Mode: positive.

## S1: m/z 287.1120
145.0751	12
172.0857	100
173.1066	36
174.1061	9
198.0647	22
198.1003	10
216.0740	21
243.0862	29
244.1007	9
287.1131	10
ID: Likely 10-(2-hydroxyethyl)-7,8-dimethylbenzo[g]pteridine-2,4-dione, Cc1cc2nc3c(=O)[nH]c(=O)nc-3n(CCO)c2cc1C (C14H14N4O3, [M+H]+). Likely class: Pteridines and derivatives. RT 3.4 min.
Peak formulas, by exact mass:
- 145.0751 = C9H9N2+ (loss of C5H6N2O3)
- 172.0857 = C10H10N3+ (loss of C4H5NO3)
- 173.1066 = C11H13N2+ (loss of C3H2N2O3)
- 198.0647 = C11H8N3O+ (loss of C3H7NO2)
- 198.1003 = C12H12N3+ (loss of C2H3NO3)
- 243.0862 = C12H11N4O2+ (loss of C2H4O)
- 287.1131 = C14H15N4O3+ (precursor)
Ranked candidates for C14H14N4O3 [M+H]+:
- 10-(2-hydroxyethyl)-7,8-dimethylbenzo[g]pteridine-2,4-dione, Cc1cc2nc3c(=O)[nH]c(=O)nc-3n(CCO)c2cc1C, p=75%
- not listed, p=25%

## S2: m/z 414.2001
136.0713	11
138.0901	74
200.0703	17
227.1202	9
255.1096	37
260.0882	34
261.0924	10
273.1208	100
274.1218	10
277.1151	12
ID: Best ion formula, uncertain: C22H28N3O5+. A better scan would help confirm this. RT 3.3 min.
Peak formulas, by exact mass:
- 136.0713 = C3H10N3O3+
- 138.0901 = C8H12NO+
- 200.0703 = C12H10NO2+
- 273.1208 = C15H17N2O3+ (loss of C7H11NO2)
- 277.1151 = C14H17N2O4+ (loss of C8H11NO)

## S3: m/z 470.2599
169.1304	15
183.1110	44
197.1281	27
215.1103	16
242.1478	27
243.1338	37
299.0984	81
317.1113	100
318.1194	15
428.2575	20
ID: Best ion formula, uncertain: C21H36N5O7+. A better scan would help confirm this. RT 3.6 min.
Peak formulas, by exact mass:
- 183.1110 = C9H15N2O2+
- 197.1281 = C10H17N2O2+
- 242.1478 = C11H20N3O3+
- 243.1338 = C11H19N2O4+
- 299.0984 = C11H15N4O6+ (loss of C10H21NO)

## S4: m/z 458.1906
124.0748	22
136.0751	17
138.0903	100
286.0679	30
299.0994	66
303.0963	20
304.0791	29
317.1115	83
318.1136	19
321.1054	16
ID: Best ion formula, uncertain: C23H28N3O7+. RT 3.4 min.
Peak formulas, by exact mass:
- 124.0748 = C7H10NO+
- 136.0751 = C8H10NO+
- 138.0903 = C8H12NO+
- 286.0679 = C15H12NO5+ (loss of C8H16N2O2)
- 299.0994 = C16H15N2O4+ (loss of C7H13NO3)
- 303.0963 = C15H15N2O5+ (loss of C8H13NO2)
- 304.0791 = C15H14NO6+ (loss of C8H14N2O)
- 317.1115 = C16H17N2O5+ (loss of C7H11NO2)
- 321.1054 = C15H17N2O6+ (loss of C8H11NO)

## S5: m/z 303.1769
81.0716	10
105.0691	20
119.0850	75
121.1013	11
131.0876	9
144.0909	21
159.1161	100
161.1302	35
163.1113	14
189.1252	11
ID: Best ion formula, uncertain: C15H27O6+. RT 3.6 min.
Peak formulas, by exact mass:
- 105.0691 = C8H9+ (loss of C7H18O6)
- 119.0850 = C9H11+ (loss of C6H16O6)
- 121.1013 = C9H13+ (loss of C6H14O6)
- 159.1161 = C12H15+ (loss of C3H12O6)
- 163.1113 = C11H15O+ (loss of C4H12O5)
- 189.1252 = C13H17O+ (loss of C2H10O5)

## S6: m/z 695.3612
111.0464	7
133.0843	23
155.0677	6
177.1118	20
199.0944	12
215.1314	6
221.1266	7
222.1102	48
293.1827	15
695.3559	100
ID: Ion C37H51N4O9+, likely [M+H]+ of C37H50N4O9; structure open. RT 3.6 min.
Peak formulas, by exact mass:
- 155.0677 = C6H9N3O2+•
- 221.1266 = C12H17N2O2+
- 695.3559 = C37H51N4O9+ (precursor)
Ranked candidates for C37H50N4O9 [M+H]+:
- O=C(CCc1ccc(O)c(O)c1)NCCCNCCCCN(CCCNC(=O)CCc1ccc(O)c(O)c1)C(=O)CCc1ccc(O)c(O)c1 (in silico), p=13%
- NCCCN(CCCCN(CCCNC(=O)CCc1ccc(O)c(O)c1)C(=O)CCc1ccc(O)c(O)c1)C(=O)CCc1ccc(O)c(O)c1, p=5%
- not listed, p=82%

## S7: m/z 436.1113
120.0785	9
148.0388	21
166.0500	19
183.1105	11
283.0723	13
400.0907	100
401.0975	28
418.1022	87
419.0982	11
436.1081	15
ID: Best ion formula, uncertain: C22H18N3O7+. RT 3.7 min.
Peak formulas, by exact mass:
- 148.0388 = C8H6NO2+
- 166.0500 = C8H8NO3+
- 400.0907 = C22H14N3O5+ (loss of 2 H2O)
- 401.0975 = C22H15N3O5+•
- 418.1022 = C22H16N3O6+ (loss of H2O)
- 436.1081 = C22H18N3O7+ (precursor)

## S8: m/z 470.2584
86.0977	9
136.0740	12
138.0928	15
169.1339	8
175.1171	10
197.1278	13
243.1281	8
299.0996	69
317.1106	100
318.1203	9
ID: Best ion formula, uncertain: C21H36N5O7+. A better scan would help confirm this. RT 3.7 min.

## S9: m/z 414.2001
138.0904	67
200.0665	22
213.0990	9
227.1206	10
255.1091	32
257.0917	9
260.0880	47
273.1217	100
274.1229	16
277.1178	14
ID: Best ion formula, uncertain: C22H28N3O5+. A better scan would help confirm this. RT 3.3 min.
Peak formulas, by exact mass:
- 138.0904 = C8H12NO+
- 200.0665 = C7H10N3O4+
- 255.1091 = C12H17NO5+•
- 257.0917 = C14H13N2O3+ (loss of C8H15NO2)
- 273.1217 = C15H17N2O3+ (loss of C7H11NO2)
- 277.1178 = C14H17N2O4+ (loss of C8H11NO)

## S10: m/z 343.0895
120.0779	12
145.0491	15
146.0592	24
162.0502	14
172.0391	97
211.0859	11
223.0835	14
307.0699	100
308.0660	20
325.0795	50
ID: Tentatively O=C1c2ccccc2C(=O)N1C(CO)C(O)c1ccc([N+](=O)[O-])cc1 (C17H14N2O6, [M+H]+). RT 3.7 min.
Peak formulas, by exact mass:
- 145.0491 = C6H9O4+ (loss of C11H6N2O2)
- 146.0592 = C9H8NO+ (loss of C8H7NO5)
- 172.0391 = C10H6NO2+ (loss of C7H9NO4)
- 211.0859 = C13H11N2O+ (loss of C4H4O5)
- 307.0699 = C17H11N2O4+ (loss of 2 H2O)
- 325.0795 = C17H13N2O5+ (loss of H2O)
Ranked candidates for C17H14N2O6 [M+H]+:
- O=C1c2ccccc2C(=O)N1C(CO)C(O)c1ccc([N+](=O)[O-])cc1, p=56%
- not listed, p=44%

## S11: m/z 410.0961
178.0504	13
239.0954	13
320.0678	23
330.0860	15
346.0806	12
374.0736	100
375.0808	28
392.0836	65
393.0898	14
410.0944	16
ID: Best ion formula, uncertain: C20H16N3O7+. RT 3.6 min.
Peak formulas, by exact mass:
- 178.0504 = C9H8NO3+
- 320.0678 = C19H12O5+•
- 330.0860 = C19H12N3O3+ (loss of CH4O4)
- 346.0806 = C19H12N3O4+ (loss of CH2O2 + H2O)
- 374.0736 = C20H12N3O5+ (loss of 2 H2O)
- 375.0808 = C20H13N3O5+•
- 392.0836 = C20H14N3O6+ (loss of H2O)
- 410.0944 = C20H16N3O7+ (precursor)

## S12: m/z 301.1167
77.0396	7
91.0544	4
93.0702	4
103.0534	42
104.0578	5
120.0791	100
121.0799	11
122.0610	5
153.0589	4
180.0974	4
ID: Best ion formula, uncertain: C16H17N2O4+. RT 3.5 min.
Peak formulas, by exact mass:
- 91.0544 = C7H7+
- 93.0702 = C7H9+
- 103.0534 = C8H7+ (loss of C8H10N2O4)
- 120.0791 = C8H10N+ (loss of C8H7NO4)
Ranked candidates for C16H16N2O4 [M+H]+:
- NC(Cc1ccccc1)C(=O)Nc1ccc(O)c(C(=O)O)c1 (in silico), p=15%
- not listed, p=85%

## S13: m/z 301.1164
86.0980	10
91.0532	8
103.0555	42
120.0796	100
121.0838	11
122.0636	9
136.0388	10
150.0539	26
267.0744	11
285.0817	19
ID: Ion C16H17N2O4+, likely [M+H]+ of C16H16N2O4; structure open. A better scan would help confirm this. RT 3.4 min.
Peak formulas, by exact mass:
- 91.0532 = C7H7+
- 120.0796 = C8H10N+ (loss of C8H7NO4)
- 136.0388 = C7H6NO2+ (loss of C9H11NO2)
- 150.0539 = C8H8NO2+ (loss of C8H9NO2)
- 267.0744 = C15H11N2O3+ (loss of CH6O)

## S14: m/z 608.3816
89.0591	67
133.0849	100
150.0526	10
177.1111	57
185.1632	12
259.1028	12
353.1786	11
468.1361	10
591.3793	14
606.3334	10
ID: Likely HO-PEG13-OH, OCCOCCOCCOCCOCCOCCOCCOCCOCCOCCOCCOCCOCCO (C26H54O14, [M+NH4]+). RT 3.6 min.
Peak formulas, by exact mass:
- 89.0591 = C4H9O2+
- 133.0849 = C6H13O3+
- 177.1111 = C8H17O4+
- 259.1028 = C8H19O9+
Ranked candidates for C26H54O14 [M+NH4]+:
- HO-PEG13-OH, OCCOCCOCCOCCOCCOCCOCCOCCOCCOCCOCCOCCOCCO, p=85%
- not listed, p=15%

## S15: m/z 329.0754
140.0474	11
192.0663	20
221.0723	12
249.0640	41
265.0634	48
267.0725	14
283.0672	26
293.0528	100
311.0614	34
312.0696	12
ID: Formula candidates: C17H14FN2O2S+ (78% of fragment height). Top candidate: [M+H]+ of C17H13FN2O2S. Assuming C17H14FN2O2S+: main product ions: 311.0614 C17H12FN2OS+, 293.0528 C17H10FN2S+, 283.0672 C16H12FN2S+, 265.0634 C17H10FO2+, 249.0640 C15H9N2O2+. RT 2.5 min.

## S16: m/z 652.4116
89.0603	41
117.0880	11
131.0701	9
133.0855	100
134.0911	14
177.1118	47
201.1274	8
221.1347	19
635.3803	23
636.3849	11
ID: Likely HO-PEG14-OH, OCCOCCOCCOCCOCCOCCOCCOCCOCCOCCOCCOCCOCCOCCO (C28H58O15, [M+NH4]+). RT 3.6 min.
Peak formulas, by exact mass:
- 89.0603 = C4H9O2+
- 131.0701 = C6H11O3+
- 133.0855 = C6H13O3+
- 177.1118 = C8H17O4+
- 201.1274 = C14H17O+
- 635.3803 = C28H59O15+ (loss of NH3)
Ranked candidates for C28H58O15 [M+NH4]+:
- HO-PEG14-OH, OCCOCCOCCOCCOCCOCCOCCOCCOCCOCCOCCOCCOCCOCCO, p=81%
- not listed, p=19%

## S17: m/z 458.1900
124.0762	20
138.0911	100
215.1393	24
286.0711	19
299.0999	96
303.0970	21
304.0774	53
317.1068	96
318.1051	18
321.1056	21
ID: Best ion formula, uncertain: C23H28N3O7+. RT 3.4 min.
Peak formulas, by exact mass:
- 124.0762 = C7H10NO+
- 138.0911 = C8H12NO+
- 215.1393 = C10H19N2O3+
- 286.0711 = C15H12NO5+ (loss of C8H16N2O2)
- 299.0999 = C16H15N2O4+ (loss of C7H13NO3)
- 303.0970 = C15H15N2O5+ (loss of C8H13NO2)
- 318.1051 = C15H16N3O5+ (loss of C8H12O2)
- 321.1056 = C15H17N2O6+ (loss of C8H11NO)

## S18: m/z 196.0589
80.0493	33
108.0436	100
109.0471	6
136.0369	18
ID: Likely N-Acetyl Mesalazine, CC(=O)Nc1ccc(O)c(C(=O)O)c1 (C9H9NO4, [M+H]+). Likely class: Benzene and substituted derivatives. A better scan would help confirm this. RT 2.7 min.
Peak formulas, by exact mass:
- 80.0493 = C5H6N+ (loss of C4H4O4)
- 108.0436 = C6H6NO+ (loss of C3H4O3)
Ranked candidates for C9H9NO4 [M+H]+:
- N-Acetyl Mesalazine, CC(=O)Nc1ccc(O)c(C(=O)O)c1, p=82%
- not listed, p=18%

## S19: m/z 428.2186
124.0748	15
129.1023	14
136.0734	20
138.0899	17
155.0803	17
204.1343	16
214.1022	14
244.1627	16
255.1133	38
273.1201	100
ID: Best ion formula, uncertain: C23H30N3O5+. A better scan would help confirm this. RT 3.1 min.
Peak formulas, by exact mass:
- 124.0748 = C7H10NO+
- 129.1023 = C6H13N2O+
- 138.0899 = C8H12NO+
- 155.0803 = C7H11N2O2+
- 204.1343 = C8H18N3O3+
- 244.1627 = C11H22N3O3+ (loss of C12H8O2)
- 255.1133 = C15H15N2O2+ (loss of C8H15NO3)
- 273.1201 = C15H17N2O3+ (loss of C8H13NO2)

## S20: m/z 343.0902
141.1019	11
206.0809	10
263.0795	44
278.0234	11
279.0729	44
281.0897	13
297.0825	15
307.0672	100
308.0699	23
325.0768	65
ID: Best ion formula, uncertain: C17H15N2O6+. A better scan would help confirm this. RT 3.0 min.

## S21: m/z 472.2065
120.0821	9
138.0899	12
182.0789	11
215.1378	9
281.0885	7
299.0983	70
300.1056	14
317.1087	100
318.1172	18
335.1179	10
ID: Best ion formula, uncertain: C24H30N3O7+. RT 3.7 min.
Peak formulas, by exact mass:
- 138.0899 = C8H12NO+
- 215.1378 = C10H19N2O3+
- 299.0983 = C13H17NO7+•
- 300.1056 = C13H18NO7+ (loss of C11H12N2)
- 318.1172 = C16H18N2O5+•

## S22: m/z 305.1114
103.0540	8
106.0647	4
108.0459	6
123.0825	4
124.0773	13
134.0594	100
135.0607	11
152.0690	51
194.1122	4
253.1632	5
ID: Ion C15H17N2O5+, likely [M+H]+ of C15H16N2O5; structure open. A better scan would help confirm this. RT 2.7 min.
Peak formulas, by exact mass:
- 103.0540 = C8H7+
- 134.0594 = C8H8NO+ (loss of C7H9NO4)
- 152.0690 = C8H10NO2+ (loss of C7H7NO3)

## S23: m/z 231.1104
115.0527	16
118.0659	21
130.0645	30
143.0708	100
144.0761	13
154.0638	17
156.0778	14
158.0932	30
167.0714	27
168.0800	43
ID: Ion formula C13H15N2O2+; adduct and structure open. A better scan would help confirm this. RT 3.0 min.

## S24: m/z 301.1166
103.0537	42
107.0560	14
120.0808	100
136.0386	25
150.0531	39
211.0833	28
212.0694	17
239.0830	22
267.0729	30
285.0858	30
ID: Ion C16H17N2O4+, likely [M+H]+ of C16H16N2O4; structure open. RT 3.4 min.
Peak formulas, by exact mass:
- 103.0537 = C8H7+ (loss of C8H10N2O4)
- 120.0808 = C8H10N+ (loss of C8H7NO4)
- 136.0386 = C7H6NO2+ (loss of C9H11NO2)
- 150.0531 = C8H8NO2+ (loss of C8H9NO2)
- 211.0833 = C10H13NO4+•
- 212.0694 = C13H10NO2+ (loss of C3H7NO2)
- 285.0858 = C15H13N2O4+ (loss of CH4)

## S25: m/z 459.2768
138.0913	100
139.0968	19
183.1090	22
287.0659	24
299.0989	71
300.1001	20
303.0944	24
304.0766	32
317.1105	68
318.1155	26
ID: Ion formula C20H43O11+; adduct and structure open. A better scan would help confirm this. Much of the strong signal is not assigned to this ion. RT 3.3 min.

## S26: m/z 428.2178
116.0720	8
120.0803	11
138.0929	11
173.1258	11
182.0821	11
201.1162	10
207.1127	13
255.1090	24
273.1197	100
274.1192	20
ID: Best ion formula, uncertain: C23H30N3O5+. A better scan would help confirm this. Much of the strong signal is not assigned to this ion. RT 3.1 min.

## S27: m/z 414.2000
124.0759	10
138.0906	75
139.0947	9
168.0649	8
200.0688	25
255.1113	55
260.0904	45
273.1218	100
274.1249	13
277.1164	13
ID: Best ion formula, uncertain: C22H28N3O5+. A better scan would help confirm this. RT 3.4 min.
Peak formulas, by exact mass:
- 124.0759 = C7H10NO+
- 138.0906 = C8H12NO+
- 168.0649 = C8H10NO3+
- 200.0688 = C12H10NO2+
- 255.1113 = C15H15N2O2+ (loss of C7H13NO3)
- 260.0904 = C14H14NO4+ (loss of C8H14N2O)
- 273.1218 = C15H17N2O3+ (loss of C7H11NO2)
- 277.1164 = C14H17N2O4+ (loss of C8H11NO)

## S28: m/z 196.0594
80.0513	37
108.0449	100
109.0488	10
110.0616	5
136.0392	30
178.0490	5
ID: Likely N-Acetyl Mesalazine, CC(=O)Nc1ccc(O)c(C(=O)O)c1 (C9H9NO4, [M+H]+). Likely class: Benzene and substituted derivatives. RT 2.9 min.
Peak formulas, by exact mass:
- 108.0449 = C6H6NO+ (loss of C3H4O3)
- 136.0392 = C7H6NO2+ (loss of C2H4O2)
- 178.0490 = C9H8NO3+ (loss of H2O)
Ranked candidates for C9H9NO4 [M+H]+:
- N-Acetyl Mesalazine, CC(=O)Nc1ccc(O)c(C(=O)O)c1, p=84%
- not listed, p=16%

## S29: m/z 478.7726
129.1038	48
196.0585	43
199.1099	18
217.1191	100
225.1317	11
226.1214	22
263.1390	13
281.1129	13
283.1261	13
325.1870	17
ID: No annotation. RT 3.0 min.

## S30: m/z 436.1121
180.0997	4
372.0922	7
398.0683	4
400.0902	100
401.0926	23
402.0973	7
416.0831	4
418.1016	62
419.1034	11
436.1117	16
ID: Neutral losses: H2O to 418.1016, 2 H2O to 400.0902. RT 3.9 min.

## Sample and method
Organisms in the study include: Homo sapiens, Bacteria
MS platform: Orbitrap Fusion
Preparation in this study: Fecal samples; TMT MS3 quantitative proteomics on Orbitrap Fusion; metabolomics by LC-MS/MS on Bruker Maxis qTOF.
Dataset: UC Severity Multiomics MSV000082094
